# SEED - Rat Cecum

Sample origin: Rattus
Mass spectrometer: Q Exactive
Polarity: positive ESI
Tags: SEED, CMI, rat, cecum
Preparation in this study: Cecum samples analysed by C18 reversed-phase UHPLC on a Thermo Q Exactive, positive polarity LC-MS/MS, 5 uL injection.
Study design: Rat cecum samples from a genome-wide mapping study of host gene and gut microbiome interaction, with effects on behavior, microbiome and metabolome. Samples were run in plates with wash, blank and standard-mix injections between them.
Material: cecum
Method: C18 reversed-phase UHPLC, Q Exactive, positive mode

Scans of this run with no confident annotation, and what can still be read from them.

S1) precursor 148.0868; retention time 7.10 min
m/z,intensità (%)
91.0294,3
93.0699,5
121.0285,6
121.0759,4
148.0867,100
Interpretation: Likely formula C8H9N3 ([M+H]+, ion C8H10N3+). (p = 0.91).
Structure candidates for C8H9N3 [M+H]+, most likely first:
  3,8a-dihydroquinazolin-8-amine, NC1=CC=CC2=CNC=NC12 (0.11)
  8-methylimidazo[1,2-a]pyridin-3-amine, Cc1cccn2c(N)cnc12 (0.07)
  2-isocyano-5,6-dimethylpyridin-3-amine, [C-]#[N+]c1nc(C)c(C)cc1N (0.04)
  something else (0.78)
Peak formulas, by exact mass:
  91.0294 = C5H3N2+ (C3H7N lost)
  93.0699 = C7H9+ (CHN3 lost)
  121.0759 = C7H9N2+ (HCN lost)
  148.0867 = C8H10N3+ (precursor)

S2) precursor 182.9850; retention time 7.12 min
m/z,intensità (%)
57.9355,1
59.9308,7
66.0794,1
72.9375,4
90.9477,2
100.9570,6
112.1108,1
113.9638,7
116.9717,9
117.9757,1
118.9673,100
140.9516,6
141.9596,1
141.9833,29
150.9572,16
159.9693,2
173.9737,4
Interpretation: Reads as inorganic or metal-containing ion. (p = 0.80)

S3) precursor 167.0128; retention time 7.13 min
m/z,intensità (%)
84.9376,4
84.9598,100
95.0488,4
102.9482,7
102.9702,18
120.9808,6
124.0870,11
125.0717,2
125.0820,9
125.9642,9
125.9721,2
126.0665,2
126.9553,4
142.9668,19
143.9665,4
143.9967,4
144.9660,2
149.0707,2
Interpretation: Reads as inorganic or metal-containing ion. (p = 0.80)

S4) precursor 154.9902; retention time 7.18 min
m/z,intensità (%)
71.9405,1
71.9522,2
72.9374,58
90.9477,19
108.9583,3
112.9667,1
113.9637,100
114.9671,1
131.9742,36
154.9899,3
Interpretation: Reads as inorganic or metal-containing ion. (p = 0.80)

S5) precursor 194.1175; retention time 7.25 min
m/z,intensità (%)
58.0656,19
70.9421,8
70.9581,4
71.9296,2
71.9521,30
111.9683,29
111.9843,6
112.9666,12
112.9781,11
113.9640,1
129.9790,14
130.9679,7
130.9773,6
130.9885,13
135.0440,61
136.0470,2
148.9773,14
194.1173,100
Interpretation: Likely formula C11H16NO2 ([M]+, ion C11H16NO2+).

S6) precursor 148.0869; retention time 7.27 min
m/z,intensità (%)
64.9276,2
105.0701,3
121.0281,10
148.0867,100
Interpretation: The ion is C8H10N3+. This scan alone may not settle the call.

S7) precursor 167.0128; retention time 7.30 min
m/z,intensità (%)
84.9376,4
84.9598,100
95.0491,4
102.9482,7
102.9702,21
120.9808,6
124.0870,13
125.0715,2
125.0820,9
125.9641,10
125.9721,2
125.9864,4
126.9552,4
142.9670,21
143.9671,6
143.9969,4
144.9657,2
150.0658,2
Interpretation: Reads as inorganic or metal-containing ion. (p = 0.80)

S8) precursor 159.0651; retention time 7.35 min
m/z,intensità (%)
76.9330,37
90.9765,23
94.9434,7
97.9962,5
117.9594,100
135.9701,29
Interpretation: Reads as inorganic or metal-containing ion. (p = 0.80)
